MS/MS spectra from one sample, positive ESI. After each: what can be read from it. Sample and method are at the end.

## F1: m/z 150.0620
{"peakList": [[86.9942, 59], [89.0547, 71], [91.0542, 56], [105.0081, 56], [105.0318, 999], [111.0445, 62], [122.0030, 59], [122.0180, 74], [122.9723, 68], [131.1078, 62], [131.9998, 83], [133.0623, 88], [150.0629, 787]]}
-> No confident formula. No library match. tR 108 s.

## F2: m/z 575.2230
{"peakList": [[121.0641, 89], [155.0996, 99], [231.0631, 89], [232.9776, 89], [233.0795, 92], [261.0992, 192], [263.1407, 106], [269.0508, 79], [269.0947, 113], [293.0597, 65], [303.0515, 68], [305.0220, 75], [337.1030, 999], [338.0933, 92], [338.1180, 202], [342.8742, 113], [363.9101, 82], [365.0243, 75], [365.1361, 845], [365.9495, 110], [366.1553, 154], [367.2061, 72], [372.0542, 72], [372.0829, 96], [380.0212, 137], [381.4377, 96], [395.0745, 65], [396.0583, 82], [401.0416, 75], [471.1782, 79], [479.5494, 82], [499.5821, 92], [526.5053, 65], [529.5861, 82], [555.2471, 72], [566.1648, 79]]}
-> Ion formula probably C31H36NaO9+. This scan alone may not settle the call. tR 81 s.

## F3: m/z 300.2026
{"peakList": [[89.0598, 293, "C4H9O2+"], [116.0670, 87], [122.0385, 57], [126.0896, 60], [133.0864, 212, "C6H13O3+"], [136.9310, 68], [137.0634, 220], [144.8863, 46], [165.0918, 52, "C10H13O2+"], [169.0765, 81], [177.1143, 92], [178.1152, 65], [182.0671, 49], [188.9352, 43], [192.9910, 65], [195.1261, 122, "C11H17NO2+•"], [203.9612, 49], [210.1323, 71], [235.0470, 106], [256.1237, 62], [265.0176, 81], [265.1604, 46], [273.0899, 73], [280.0443, 60], [281.1056, 98], [281.8246, 76], [283.1746, 999, "C12H27O7+ (loss of NH3)"], [284.1703, 79, "C11H26NO7+ (loss of CH4)"], [286.3111, 54], [298.1570, 79]]}
-> Tentatively Hexaethylene glycol, OCCOCCOCCOCCOCCOCCO (C12H26O7, [M+NH4]+). This scan alone may not settle the call. tR 109 s.
Candidates for C12H26O7 [M+NH4]+, with the chance of each: Hexaethylene glycol, OCCOCCOCCOCCOCCOCCO 54%; not listed 46%

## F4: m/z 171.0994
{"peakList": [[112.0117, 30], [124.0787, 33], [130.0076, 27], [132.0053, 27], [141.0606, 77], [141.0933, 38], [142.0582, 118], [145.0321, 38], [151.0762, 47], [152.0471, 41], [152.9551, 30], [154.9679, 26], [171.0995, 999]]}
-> Ion formula probably C7H16NaO3+. This scan alone may not settle the call. tR 106 s.

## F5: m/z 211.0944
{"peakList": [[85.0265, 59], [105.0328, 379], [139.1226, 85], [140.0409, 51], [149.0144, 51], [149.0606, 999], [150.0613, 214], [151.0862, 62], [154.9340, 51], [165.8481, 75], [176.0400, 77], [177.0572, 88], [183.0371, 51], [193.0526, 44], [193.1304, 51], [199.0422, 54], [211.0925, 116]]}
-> Ion formula probably C9H16NaO4+. This scan alone may not settle the call. tR 109 s.

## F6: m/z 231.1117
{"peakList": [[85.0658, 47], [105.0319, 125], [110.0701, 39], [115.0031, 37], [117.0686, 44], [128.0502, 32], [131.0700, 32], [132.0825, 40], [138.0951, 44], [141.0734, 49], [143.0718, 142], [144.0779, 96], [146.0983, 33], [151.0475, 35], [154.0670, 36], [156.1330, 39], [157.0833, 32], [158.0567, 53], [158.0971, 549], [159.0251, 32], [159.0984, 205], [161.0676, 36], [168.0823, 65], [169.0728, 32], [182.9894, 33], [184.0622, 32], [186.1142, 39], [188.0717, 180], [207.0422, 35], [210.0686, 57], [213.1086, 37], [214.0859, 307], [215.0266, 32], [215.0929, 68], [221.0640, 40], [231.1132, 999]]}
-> Losses from the precursor: NH3 to 214.0859. No confident formula. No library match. tR 108 s.

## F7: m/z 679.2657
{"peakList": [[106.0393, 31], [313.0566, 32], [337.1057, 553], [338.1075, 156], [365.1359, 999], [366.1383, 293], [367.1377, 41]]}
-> No confident formula. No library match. tR 70 s.

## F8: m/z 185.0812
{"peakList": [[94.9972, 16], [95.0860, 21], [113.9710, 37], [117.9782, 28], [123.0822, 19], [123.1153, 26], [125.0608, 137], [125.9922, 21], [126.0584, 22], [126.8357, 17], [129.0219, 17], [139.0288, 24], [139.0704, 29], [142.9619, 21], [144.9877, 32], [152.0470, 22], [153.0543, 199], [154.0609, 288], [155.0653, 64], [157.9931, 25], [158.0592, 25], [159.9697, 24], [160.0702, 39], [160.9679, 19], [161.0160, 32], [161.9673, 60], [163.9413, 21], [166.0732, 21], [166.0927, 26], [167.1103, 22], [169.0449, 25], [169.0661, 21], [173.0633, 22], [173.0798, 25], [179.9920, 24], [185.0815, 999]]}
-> Ion formula probably C9H13O4+. tR 113 s.

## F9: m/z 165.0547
{"peakList": [[84.9593, 62], [95.0470, 65], [106.0959, 77], [120.9774, 50], [123.0432, 196, "C7H7O2+ (loss of C2H2O)"], [127.0062, 62], [137.0605, 649, "C8H9O2+ (loss of CO)"], [138.0566, 77], [139.0362, 110], [139.9776, 47], [148.1176, 125], [162.0286, 86], [163.0743, 56], [165.0559, 999, "precursor"]]}
-> Ion formula C9H9O3+; adduct and structure open. This scan alone may not settle the call. tR 66 s.

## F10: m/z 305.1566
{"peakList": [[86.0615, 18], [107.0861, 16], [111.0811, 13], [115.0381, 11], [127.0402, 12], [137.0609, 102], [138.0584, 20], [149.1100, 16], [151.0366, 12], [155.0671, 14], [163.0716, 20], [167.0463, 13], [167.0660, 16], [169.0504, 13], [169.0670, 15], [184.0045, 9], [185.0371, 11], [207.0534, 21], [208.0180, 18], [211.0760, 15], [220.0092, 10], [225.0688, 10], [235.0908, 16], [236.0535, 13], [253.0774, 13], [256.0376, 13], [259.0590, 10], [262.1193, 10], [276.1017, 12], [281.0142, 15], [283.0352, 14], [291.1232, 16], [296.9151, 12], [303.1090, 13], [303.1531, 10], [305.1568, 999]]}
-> Ion formula C12H26NaO7+; adduct and structure open. This ion alone may not settle the call. tR 106 s.

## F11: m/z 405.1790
{"peakList": [[150.0669, 102, "C9H10O2+•"], [154.9989, 87], [155.0366, 160], [155.1050, 70, "C7H16NaO2+"], [156.0699, 70], [173.0490, 122], [177.0219, 79], [181.0529, 82], [183.0972, 87], [184.8476, 76], [188.0686, 84, "C9H11NNaO2+"], [199.0654, 393], [200.0202, 76], [201.1289, 102], [217.0751, 740, "C15H9N2+"], [218.0773, 70], [227.0611, 154], [233.0648, 79], [235.0819, 259, "C10H14NNaO4+•"], [236.0854, 122], [238.8997, 93], [240.0993, 76, "C13H15NNaO2+"], [245.0699, 932], [246.0764, 169, "C13H12NO4+"], [247.0529, 82], [263.0505, 154], [263.0792, 999, "C14H12N2NaO2+"], [264.0760, 93], [271.1204, 154, "C17H16N2Na+"], [272.0737, 93], [289.0955, 67, "C16H14N2NaO2+"], [322.1176, 119, "C18H19NaO4+•"], [332.0190, 90], [345.0880, 79], [359.1725, 536, "C21H24N2NaO2+ (loss of CH2O2)"], [405.1823, 361, "precursor"]]}
-> Ion formula probably C22H26N2NaO4+. This scan alone may not settle the call. tR 56 s.

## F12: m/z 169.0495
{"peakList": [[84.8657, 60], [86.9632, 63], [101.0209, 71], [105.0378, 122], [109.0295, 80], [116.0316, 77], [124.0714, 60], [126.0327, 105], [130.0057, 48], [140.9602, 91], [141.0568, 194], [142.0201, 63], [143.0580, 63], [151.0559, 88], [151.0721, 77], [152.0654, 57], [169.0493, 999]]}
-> Ion formula C8H9O4+; adduct and structure open. This scan alone may not settle the call. tR 92 s.

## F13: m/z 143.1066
{"peakList": [[83.0855, 63, "C6H11+ (loss of C2H4O2)"], [85.0648, 192, "C5H9O+ (loss of C3H6O)"], [97.1014, 109, "C7H13+ (loss of CH2O2)"], [107.0860, 193, "C8H11+ (loss of 2 H2O)"], [125.0953, 583, "C8H13O+ (loss of H2O)"], [126.1005, 47], [143.1066, 999, "precursor"]]}
-> C8H15O2+; most likely C8H14O2 as [M+H]+. No structure assigned. tR 55 s.

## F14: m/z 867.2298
{"peakList": [[119.0485, 63, "C8H7O+"], [165.0566, 98], [194.9935, 95], [207.0303, 66], [223.0252, 75], [255.1215, 86], [262.0942, 66], [263.0286, 69], [273.0734, 57, "C13H14NaO5+"], [273.0934, 72, "C10H18NaO7+"], [285.0710, 63], [291.0916, 75, "C8H19O11+"], [296.0684, 72], [348.7799, 89], [375.1110, 72], [400.9077, 66], [410.1414, 95], [423.0737, 92, "C13H20NaO14+"], [423.1302, 141], [443.1048, 60], [443.1553, 57, "C20H27O11+"], [445.1112, 999, "C20H22NaO10+"], [446.0607, 83], [447.1028, 86], [460.0188, 69], [464.0553, 83], [480.0471, 100], [493.0541, 60, "C26H14NaO9+"], [515.6996, 60], [560.2179, 69], [636.0875, 69], [636.8145, 66], [654.7217, 75], [659.7213, 63], [671.5164, 75], [678.5901, 75]]}
-> Ion formula probably C40H44NaO20+. This scan alone may not settle the call. tR 95 s.

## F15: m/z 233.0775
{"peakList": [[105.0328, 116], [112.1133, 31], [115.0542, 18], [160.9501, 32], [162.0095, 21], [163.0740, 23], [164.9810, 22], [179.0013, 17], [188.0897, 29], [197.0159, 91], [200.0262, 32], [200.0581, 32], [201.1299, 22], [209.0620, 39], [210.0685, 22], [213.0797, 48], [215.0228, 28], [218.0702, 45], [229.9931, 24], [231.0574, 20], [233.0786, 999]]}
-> Ion formula probably C11H14NaO4+. This ion alone may not settle the call. tR 89 s.

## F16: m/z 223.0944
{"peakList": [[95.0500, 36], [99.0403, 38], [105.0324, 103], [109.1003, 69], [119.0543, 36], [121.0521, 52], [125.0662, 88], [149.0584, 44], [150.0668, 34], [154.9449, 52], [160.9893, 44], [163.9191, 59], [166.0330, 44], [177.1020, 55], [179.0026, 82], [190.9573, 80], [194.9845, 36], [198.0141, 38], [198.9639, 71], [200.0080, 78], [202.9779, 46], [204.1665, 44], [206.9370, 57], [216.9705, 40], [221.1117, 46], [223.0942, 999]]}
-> Ion formula probably C10H16NaO4+. This scan alone may not settle the call. tR 85 s.

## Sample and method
Organism: Homo sapiens
Acquired on: maXis
Preparation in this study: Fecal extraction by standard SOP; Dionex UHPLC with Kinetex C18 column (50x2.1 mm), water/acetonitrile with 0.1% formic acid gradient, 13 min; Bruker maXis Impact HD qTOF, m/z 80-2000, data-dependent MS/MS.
Sample: material: feces
Dataset: Danone fermentation study
